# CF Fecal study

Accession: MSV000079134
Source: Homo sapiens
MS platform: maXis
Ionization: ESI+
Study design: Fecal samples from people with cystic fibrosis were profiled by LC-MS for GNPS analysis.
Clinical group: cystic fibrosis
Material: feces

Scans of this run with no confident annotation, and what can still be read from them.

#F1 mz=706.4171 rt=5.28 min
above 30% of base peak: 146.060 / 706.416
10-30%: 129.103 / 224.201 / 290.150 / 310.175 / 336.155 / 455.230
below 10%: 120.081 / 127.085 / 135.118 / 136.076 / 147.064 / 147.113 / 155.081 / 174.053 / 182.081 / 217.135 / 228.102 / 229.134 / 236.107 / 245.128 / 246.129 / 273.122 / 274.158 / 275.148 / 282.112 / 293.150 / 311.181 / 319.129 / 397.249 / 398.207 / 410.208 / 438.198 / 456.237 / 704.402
Low-mass fragments fit 129.103 C6H13N2O+, 120.081 C8H10N+. Formula: undetermined. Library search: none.

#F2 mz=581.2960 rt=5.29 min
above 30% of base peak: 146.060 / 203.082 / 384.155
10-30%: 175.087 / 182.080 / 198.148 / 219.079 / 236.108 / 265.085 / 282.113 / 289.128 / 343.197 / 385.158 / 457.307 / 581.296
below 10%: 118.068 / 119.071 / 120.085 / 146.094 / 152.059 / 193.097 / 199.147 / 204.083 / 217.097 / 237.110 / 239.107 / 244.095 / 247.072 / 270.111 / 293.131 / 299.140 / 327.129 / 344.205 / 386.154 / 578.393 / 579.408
Ion formula probably C31H41N4O7+. Estimated probability 0.74.
Fragment ions: 119.071 C5H11O3+; 146.060 C9H8NO+; 175.087 C10H11N2O+; 182.080 C9H12NO3+; 193.097 C10H13N2O2+; 198.148 C11H20NO2+; 199.147 C15H19+; 203.082 C11H11N2O2+; 217.097 C12H13N2O2+; 239.107 C16H15O2+; 247.072 C12H11N2O4+; 265.085 C17H13O3+; 282.113 C17H16NO3+; 289.128 C13H21O7+; 293.131 C23H17+; 299.140 C17H19N2O3+; 327.129 C13H19N4O6+; 343.197 C15H27N4O5+; 384.155 C20H22N3O5+; 581.296 precursor

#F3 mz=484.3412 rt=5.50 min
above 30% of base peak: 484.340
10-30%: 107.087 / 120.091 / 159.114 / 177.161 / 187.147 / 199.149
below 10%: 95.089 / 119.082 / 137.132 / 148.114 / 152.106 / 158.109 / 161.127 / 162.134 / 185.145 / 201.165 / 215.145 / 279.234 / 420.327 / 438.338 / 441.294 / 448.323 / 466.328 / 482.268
Ion formula probably C30H46NO4+.

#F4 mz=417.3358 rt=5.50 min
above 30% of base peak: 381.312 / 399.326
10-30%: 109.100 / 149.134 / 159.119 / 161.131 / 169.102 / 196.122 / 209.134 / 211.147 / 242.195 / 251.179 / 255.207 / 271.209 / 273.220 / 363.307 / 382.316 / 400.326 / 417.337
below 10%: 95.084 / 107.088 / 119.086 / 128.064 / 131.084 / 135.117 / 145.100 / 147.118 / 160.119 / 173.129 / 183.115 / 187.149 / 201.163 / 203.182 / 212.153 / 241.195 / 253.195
The ion is C27H45O3+.

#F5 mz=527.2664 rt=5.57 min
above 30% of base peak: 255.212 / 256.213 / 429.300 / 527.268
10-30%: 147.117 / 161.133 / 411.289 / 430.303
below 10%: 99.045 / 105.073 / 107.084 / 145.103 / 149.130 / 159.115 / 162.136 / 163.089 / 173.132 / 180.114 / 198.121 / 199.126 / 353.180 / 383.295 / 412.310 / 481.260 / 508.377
Low-mass fragments fit 161.133 C12H17+, 147.117 C11H15+, 99.045 C5H7O2+. Formula: undetermined. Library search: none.

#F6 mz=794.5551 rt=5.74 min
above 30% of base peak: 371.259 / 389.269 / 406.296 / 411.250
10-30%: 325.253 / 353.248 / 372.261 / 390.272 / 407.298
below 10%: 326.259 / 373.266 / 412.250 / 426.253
Likely formula C24H36O4 ([2M+NH4]+, ion C48H76NO8+). Likely class: Steroids and steroid derivatives. Another ion of the same compound would help confirm this. Estimated probability 0.89.
Fragment ions: 325.253 C23H33O+; 353.248 C24H33O2+; 371.259 C24H35O3+; 389.269 C24H37O4+; 406.296 C24H40NO4+; 412.250 C25H34NO4+

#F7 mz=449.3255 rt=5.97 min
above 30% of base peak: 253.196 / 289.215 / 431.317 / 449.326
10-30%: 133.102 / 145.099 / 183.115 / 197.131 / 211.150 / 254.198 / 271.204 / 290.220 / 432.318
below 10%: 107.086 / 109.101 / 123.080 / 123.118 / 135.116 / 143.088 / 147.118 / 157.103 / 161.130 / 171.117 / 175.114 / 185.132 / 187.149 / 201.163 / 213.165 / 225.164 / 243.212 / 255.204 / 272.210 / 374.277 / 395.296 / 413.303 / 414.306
Low-mass fragments fit 171.117 C13H15+, 147.118 C11H15+, 135.116 C10H15+, 109.101 C8H13+, 107.086 C8H11+. Formula: undetermined. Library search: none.

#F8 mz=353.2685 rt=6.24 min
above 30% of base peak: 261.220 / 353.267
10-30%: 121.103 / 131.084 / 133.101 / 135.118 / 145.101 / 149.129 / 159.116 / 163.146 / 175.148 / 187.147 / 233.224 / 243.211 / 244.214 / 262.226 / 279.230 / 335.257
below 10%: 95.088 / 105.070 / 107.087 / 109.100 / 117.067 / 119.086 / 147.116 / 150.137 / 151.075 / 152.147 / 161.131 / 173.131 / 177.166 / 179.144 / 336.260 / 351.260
Neutral losses: H2O to 335.257. Low-mass fragments fit 149.129 C6H17N2O2+, 147.116 C11H15+, 145.101 C11H13+, 133.101 C10H13+, 109.100 C8H13+, 105.070 C8H9+. Formula: undetermined. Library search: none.

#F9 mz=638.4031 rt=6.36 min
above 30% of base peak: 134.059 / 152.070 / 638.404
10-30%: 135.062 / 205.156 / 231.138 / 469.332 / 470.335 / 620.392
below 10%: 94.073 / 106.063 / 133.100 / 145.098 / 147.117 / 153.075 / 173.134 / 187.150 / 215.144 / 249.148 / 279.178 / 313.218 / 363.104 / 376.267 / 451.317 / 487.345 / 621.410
Tentatively CNc1ccccc1C(=O)OC1CC2(C)C(O)CC3(C)C(C(=O)CC4C5(C)CCC(O)C(C)(CO)C5CCC43C)C2CC1(C)C=O or a related isomer (C38H55NO7, [M+H]+). Likely class: Prenol lipids. Estimated probability 0.52.
Structure candidates for C38H55NO7 [M+H]+, most likely first: CNc1ccccc1C(=O)OC1CC2(C)C(O)CC3(C)C(C(=O)CC4C5(C)CCC(O)C(C)(CO)C5CCC43C)C2CC1(C)C=O (25%); CNc1ccccc1C(=O)OC1CC2(C)C(O)CC3(C)C4(C)CCC5C(C)(CO)C(O)CCC5(C)C4CC4OC43C2CC1(C)C=O (18%); something else (57%)
Fragment ions: 134.059 C8H8NO+; 147.117 C11H15+; 152.070 C8H10NO2+; 231.138 C15H19O2+; 249.148 C15H21O3+; 469.332 C30H45O4+; 620.392 C38H54NO6+ (loss of H2O); 638.404 precursor

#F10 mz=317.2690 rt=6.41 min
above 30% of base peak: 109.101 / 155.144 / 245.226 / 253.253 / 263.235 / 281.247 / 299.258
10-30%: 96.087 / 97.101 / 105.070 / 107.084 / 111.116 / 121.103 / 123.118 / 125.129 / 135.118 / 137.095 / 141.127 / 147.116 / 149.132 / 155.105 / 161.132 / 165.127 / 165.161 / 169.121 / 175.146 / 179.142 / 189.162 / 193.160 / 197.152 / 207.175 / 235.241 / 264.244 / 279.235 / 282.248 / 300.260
Tentatively 9,10-Dihydroxystearic acid, CCCCCCCCC(O)C(O)CCCCCCCC(=O)O or a related isomer (C18H36O4, [M+H]+). Estimated probability 0.57.
Structure candidates for C18H36O4 [M+H]+, most likely first: 9,10-Dihydroxystearic acid, CCCCCCCCC(O)C(O)CCCCCCCC(=O)O (44%); 9,18-dihydroxyoctadecanoic acid, O=C(O)CCCCCCCC(O)CCCCCCCCCO (7%); 8,11-dihydroxyoctadecanoic acid, CCCCCCCC(O)CCC(O)CCCCCCC(=O)O (3%); something else (46%)
Fragment ions: 97.101 C7H13+; 105.070 C8H9+; 109.101 C8H13+; 111.116 C8H15+; 123.118 C9H15+; 137.095 C9H13O+; 141.127 C9H17O+; 147.116 C11H15+; 149.132 C11H17+; 155.144 C10H19O+; 161.132 C12H17+; 165.127 C11H17O+; 235.241 C17H31+ (loss of CH6O4); 245.226 C18H29+ (loss of H8O4); 253.253 C17H33O+ (loss of CH2O2 + H2O); 263.235 C18H31O+ (loss of 3 H2O); 281.247 C18H33O2+ (loss of 2 H2O); 299.258 C18H35O3+ (loss of H2O)

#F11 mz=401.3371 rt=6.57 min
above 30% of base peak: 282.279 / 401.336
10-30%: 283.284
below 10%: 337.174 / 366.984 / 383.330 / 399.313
Tentative formulas, best first: C22H45N2O4+ (score 0.53, explains 40%). Top candidate: [M+H]+ of C22H44N2O4. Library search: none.

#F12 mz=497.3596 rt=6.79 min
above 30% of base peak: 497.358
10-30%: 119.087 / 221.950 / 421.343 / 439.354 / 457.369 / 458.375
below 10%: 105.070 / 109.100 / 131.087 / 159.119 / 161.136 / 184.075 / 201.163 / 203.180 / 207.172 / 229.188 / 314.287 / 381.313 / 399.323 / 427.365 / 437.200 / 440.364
Low-mass fragments fit 109.100 C8H13+, 105.070 C8H9+. Formula: undetermined. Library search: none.

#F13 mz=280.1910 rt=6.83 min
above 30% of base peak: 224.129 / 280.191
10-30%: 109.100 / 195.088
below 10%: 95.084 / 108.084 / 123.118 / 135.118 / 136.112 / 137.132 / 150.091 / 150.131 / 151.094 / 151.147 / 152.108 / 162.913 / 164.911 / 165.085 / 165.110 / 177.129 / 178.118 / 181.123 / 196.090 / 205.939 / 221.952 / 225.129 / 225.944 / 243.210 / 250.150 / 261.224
Likely formula C16H25NO3 ([M+H]+, ion C16H26NO3+). Estimated probability 0.81.
Structure candidates for C16H25NO3 [M+H]+, most likely first: Axomadol, COc1cccc(C2(O)CC(O)CCC2CN(C)C)c1 (16%); something else (84%)
Fragment ions: 123.118 C9H15+; 135.118 C10H15+; 136.112 C9H14N+; 137.132 C10H17+; 150.091 C9H12NO+; 181.123 C11H17O2+ (loss of C5H9NO); 195.088 C10H13NO3+•; 224.129 C12H18NO3+ (loss of C4H8); 280.191 precursor

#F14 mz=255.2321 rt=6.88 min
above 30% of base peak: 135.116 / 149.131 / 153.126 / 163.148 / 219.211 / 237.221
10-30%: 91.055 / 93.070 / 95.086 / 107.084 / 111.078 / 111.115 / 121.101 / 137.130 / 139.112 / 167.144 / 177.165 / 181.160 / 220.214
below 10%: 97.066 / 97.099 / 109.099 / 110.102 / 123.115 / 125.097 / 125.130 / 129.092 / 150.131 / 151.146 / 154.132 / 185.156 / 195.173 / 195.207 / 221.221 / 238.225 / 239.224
The ion is C16H31O2+. Another ion of the same compound would help confirm this.

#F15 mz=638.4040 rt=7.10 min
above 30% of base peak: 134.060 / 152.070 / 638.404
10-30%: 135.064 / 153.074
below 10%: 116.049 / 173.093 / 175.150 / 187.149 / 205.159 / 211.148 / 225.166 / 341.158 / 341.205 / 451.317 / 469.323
Tentatively CNc1ccccc1C(=O)OC1CC2(C)C(O)CC3(C)C(C(=O)CC4C5(C)CCC(O)C(C)(CO)C5CCC43C)C2CC1(C)C=O or a related isomer (C38H55NO7, [M+H]+). Likely class: Prenol lipids. Estimated probability 0.52.
Structure candidates for C38H55NO7 [M+H]+, most likely first: CNc1ccccc1C(=O)OC1CC2(C)C(O)CC3(C)C(C(=O)CC4C5(C)CCC(O)C(C)(CO)C5CCC43C)C2CC1(C)C=O (31%); CNc1ccccc1C(=O)OC1CC2(C)C(O)CC3(C)C4(C)CCC5C(C)(CO)C(O)CCC5(C)C4CC4OC43C2CC1(C)C=O (18%); something else (51%)
Fragment ions: 116.049 C8H6N+; 134.060 C8H8NO+; 152.070 C8H10NO2+; 187.149 C14H19+; 205.159 C14H21O+; 211.148 C16H19+; 341.158 C17H25O7+; 638.404 precursor

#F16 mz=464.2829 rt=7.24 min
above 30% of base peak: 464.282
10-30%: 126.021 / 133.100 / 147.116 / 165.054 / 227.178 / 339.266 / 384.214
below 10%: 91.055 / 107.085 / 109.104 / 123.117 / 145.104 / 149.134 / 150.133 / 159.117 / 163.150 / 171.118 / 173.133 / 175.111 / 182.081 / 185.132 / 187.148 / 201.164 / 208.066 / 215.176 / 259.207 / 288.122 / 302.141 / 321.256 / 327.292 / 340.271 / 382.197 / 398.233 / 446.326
The ion is C26H42NO4S+. Estimated probability 0.99.
Fragment ions: 91.055 C7H7+; 107.085 C8H11+; 123.117 C9H15+; 126.021 C2H8NO3S+; 133.100 C10H13+; 145.104 C8H17S+; 147.116 C11H15+; 159.117 C12H15+; 165.054 C9H9O3+; 171.118 C13H15+; 173.133 C13H17+; 175.111 C12H15O+; 182.081 C9H12NO3+; 185.132 C14H17+; 187.148 C14H19+; 201.164 C15H21+; 259.207 C18H27O+; 288.122 C16H18NO4+; 302.141 C14H24NO4S+; 321.256 C24H33+; 327.292 C23H37N+•; 382.197 C24H30O2S+•; 464.282 precursor
